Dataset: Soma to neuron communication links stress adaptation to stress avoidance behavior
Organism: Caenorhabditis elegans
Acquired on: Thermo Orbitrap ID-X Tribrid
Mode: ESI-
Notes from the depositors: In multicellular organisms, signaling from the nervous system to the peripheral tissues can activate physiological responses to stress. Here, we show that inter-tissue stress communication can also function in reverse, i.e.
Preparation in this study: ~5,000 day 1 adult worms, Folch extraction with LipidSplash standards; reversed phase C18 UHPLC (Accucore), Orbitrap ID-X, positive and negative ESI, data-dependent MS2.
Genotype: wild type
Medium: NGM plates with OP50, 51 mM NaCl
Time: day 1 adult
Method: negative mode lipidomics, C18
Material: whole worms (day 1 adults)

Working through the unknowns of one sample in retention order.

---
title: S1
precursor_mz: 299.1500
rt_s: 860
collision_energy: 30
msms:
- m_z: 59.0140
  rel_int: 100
  annotation: "C2H3O2-"
- m_z: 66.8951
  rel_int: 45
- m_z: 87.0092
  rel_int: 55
  annotation: "C3H3O3-"
- m_z: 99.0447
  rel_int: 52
  annotation: "C5H7O2-"
- m_z: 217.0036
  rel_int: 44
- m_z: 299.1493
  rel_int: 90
  annotation: "C15H23O6- precursor"
Annotation: Best ion formula, uncertain: C15H23O6-. Confidence 0.64. The spectrum may be mixed.

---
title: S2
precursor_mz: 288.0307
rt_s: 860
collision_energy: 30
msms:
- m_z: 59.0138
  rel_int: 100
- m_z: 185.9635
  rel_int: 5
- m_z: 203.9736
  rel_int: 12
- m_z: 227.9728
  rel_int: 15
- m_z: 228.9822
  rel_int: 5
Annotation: Formula candidates: C11H12Cl2N3O2- (73% of fragment height). The spectrum may be mixed.

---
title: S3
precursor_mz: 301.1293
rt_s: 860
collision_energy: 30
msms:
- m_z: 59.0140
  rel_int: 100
  annotation: "C2H3O2-"
- m_z: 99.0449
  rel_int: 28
  annotation: "C5H7O2-"
- m_z: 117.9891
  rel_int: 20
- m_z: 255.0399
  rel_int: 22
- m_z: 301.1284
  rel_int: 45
  annotation: "C14H21O7- precursor"
Annotation: Best ion formula, uncertain: C14H21O7-. Confidence 0.53. The spectrum may be mixed.

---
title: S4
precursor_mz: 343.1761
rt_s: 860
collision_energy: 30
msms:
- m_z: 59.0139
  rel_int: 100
  annotation: "C2H3O2-"
- m_z: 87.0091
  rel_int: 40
  annotation: "C3H3O3-"
- m_z: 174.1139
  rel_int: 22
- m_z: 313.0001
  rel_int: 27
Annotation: Best ion formula, uncertain: C17H27O7-. Confidence 0.90. The spectrum may be mixed.

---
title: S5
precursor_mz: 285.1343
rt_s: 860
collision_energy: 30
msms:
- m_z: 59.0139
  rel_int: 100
  annotation: "C2H3O2-"
- m_z: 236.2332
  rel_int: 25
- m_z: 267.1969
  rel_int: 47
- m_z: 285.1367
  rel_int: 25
  annotation: "C14H21O6- precursor"
Annotation: Best ion formula, uncertain: C14H21O6-. Confidence 0.51. The spectrum may be mixed.

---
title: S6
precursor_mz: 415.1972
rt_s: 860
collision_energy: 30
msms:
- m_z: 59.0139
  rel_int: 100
  annotation: "C2H3O2-"
- m_z: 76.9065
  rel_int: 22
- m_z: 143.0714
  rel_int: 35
  annotation: "C7H11O3-"
- m_z: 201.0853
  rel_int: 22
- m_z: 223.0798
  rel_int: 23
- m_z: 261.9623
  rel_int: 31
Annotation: The ion is C20H31O9-. This scan alone may not settle the call. Confidence 0.94. The spectrum may be mixed.

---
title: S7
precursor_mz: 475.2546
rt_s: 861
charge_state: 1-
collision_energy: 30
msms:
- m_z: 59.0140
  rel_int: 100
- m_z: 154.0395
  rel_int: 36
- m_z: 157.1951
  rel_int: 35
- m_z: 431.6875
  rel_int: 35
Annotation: The ion is C23H39O10-. This scan alone may not settle the call.

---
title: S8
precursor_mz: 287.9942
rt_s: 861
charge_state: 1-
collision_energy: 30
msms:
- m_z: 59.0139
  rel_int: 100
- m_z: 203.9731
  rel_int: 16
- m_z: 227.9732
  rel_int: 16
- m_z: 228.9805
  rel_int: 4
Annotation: Precursor loses C2H4O2 to 227.9732.

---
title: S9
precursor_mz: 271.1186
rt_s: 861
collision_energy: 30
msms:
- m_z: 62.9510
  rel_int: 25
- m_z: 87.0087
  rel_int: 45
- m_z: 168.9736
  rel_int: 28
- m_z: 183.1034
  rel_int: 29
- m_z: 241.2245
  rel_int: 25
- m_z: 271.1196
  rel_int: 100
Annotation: Best ion formula, uncertain: C13H19O6-. This scan alone may not settle the call.

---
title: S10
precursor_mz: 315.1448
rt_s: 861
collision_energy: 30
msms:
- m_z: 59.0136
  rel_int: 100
  annotation: "C2H3O2-"
- m_z: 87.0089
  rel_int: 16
  annotation: "C3H3O3-"
- m_z: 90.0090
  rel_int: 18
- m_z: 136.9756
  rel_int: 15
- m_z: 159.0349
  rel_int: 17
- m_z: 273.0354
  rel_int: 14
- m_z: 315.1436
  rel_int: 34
  annotation: "C15H23O7- precursor"
Annotation: Best ion formula, uncertain: C15H23O7-. This scan alone may not settle the call. Confidence 0.90.

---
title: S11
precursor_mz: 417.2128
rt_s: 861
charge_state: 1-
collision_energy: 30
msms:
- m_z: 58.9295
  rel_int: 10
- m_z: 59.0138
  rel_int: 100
  annotation: "C2H3O2-"
- m_z: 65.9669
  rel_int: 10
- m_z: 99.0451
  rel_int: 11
  annotation: "C5H7O2-"
- m_z: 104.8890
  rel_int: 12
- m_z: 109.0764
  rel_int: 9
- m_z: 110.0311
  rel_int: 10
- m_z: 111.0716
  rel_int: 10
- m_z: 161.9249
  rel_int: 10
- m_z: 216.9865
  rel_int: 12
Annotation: The ion is C20H33O9-. This scan alone may not settle the call. Confidence 0.96. The spectrum may be mixed.

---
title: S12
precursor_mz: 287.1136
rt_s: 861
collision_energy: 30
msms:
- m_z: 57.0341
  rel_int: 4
  annotation: "C3H5O-"
- m_z: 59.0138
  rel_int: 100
  annotation: "C2H3O2-"
- m_z: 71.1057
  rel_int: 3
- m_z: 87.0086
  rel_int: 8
  annotation: "C3H3O3-"
- m_z: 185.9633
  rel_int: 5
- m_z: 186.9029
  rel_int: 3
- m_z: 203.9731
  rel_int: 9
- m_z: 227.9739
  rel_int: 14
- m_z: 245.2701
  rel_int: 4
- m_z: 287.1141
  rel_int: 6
  annotation: "C13H19O7- precursor"
Annotation: Best ion formula, uncertain: C13H19O7-. Confidence 0.56. The spectrum may be mixed.

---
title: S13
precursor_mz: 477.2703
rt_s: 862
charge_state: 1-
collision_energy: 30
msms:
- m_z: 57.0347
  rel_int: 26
  annotation: "C3H5O-"
- m_z: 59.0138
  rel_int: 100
  annotation: "C2H3O2-"
- m_z: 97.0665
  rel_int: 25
  annotation: "C6H9O-"
- m_z: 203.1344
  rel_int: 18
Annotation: Best ion formula, uncertain: C23H41O10-. This ion alone may not settle the call. Confidence 0.88. The spectrum may be mixed.

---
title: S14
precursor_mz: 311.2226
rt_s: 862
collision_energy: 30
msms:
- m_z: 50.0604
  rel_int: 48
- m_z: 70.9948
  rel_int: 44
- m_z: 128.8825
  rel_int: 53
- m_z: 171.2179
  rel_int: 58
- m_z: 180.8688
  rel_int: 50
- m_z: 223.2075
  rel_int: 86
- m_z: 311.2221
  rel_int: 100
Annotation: Best ion formula, uncertain: C18H31O4-. The spectrum may be mixed.

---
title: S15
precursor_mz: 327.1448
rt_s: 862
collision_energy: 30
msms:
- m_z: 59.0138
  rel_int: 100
  annotation: "C2H3O2-"
- m_z: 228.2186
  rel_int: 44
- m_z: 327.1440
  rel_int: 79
  annotation: "C16H23O7- precursor"
Annotation: Best ion formula, uncertain: C16H23O7-. This scan alone may not settle the call. Confidence 0.87. The spectrum may be mixed.

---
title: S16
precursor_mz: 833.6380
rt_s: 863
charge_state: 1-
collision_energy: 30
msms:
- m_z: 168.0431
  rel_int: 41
  annotation: "C4H11NO4P-"
- m_z: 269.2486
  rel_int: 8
  annotation: "C17H33O2-"
- m_z: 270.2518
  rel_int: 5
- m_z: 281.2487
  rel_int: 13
  annotation: "C18H33O2-"
- m_z: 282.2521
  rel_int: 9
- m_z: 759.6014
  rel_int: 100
  annotation: "C42H84N2O7P- (loss of C3H6O2)"
- m_z: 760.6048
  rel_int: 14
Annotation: Probably SM 38:1;O3, C43H87N2O7P, as [M+CH3COO]-. Confidence 0.88.

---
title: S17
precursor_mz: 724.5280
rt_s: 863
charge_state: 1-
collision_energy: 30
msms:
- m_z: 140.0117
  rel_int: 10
  annotation: "C2H7NO4P-"
- m_z: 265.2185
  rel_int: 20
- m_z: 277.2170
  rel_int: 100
  annotation: "C18H29O2-"
- m_z: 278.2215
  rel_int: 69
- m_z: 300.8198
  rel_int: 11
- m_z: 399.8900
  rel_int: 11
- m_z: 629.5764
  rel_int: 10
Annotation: C41H75NO7P-; most likely C41H76NO7P as [M-H]-. No structure assigned. Class: Glycerophospholipids. Confidence 0.86.

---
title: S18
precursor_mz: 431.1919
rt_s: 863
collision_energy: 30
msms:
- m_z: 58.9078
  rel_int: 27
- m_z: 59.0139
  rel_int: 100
  annotation: "C2H3O2-"
- m_z: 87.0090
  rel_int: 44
  annotation: "C3H3O3-"
- m_z: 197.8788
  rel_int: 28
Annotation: Best ion formula, uncertain: C20H31O10-. Confidence 0.87. The spectrum may be mixed.

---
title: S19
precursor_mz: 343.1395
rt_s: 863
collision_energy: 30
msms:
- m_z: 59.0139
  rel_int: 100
  annotation: "C2H3O2-"
- m_z: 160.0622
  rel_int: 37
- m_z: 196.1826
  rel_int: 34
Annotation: Best ion formula, uncertain: C16H23O8-. Confidence 0.64. The spectrum may be mixed.

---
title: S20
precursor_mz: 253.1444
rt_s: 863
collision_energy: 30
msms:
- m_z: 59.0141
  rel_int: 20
  annotation: "C2H3O2-"
- m_z: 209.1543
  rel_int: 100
  annotation: "C13H21O2- (loss of CO2)"
Annotation: C14H21O4-; most likely C14H22O4 as [M-H]-. No structure assigned. Confidence 0.85. The spectrum may be mixed.
Possible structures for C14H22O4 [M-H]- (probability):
C=C1C(=O)OC(CCCCCCCC)C1C(=O)O: 0.14
other: 0.86

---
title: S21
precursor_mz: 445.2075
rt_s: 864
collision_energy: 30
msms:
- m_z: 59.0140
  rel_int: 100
  annotation: "C2H3O2-"
- m_z: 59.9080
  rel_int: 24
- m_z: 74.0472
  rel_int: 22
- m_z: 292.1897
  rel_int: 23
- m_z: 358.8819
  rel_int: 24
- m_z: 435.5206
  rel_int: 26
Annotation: The ion is C21H33O10-. This scan alone may not settle the call. Confidence 0.93. The spectrum may be mixed.

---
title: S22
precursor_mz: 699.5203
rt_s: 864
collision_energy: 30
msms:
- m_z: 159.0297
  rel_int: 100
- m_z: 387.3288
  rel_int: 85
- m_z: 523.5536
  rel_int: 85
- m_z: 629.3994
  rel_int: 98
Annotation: Best ion formula, uncertain: C43H71O7-. The spectrum may be mixed.

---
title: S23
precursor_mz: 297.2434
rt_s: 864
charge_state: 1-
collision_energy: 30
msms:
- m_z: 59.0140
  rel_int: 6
  annotation: "C2H3O2-"
- m_z: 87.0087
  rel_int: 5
  annotation: "C3H3O3-"
- m_z: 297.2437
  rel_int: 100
  annotation: "C18H33O3- precursor"
Annotation: Best ion formula, uncertain: C18H33O3-. This scan alone may not settle the call. Confidence 0.87. The spectrum may be mixed.

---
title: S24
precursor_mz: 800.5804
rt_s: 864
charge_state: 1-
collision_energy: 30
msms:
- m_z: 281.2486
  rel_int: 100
  annotation: "C18H33O2-"
- m_z: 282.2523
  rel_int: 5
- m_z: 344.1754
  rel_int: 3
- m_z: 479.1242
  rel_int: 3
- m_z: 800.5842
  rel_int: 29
  annotation: "C44H83NO9P- precursor"
Annotation: Best ion formula, uncertain: C44H83NO9P-. Class: Glycerophospholipids. Confidence 0.72.

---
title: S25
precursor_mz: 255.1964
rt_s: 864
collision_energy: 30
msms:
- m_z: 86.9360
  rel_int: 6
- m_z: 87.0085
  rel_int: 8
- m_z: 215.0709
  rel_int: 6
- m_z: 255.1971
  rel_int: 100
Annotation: The ion is C15H27O3-. The spectrum may be mixed.
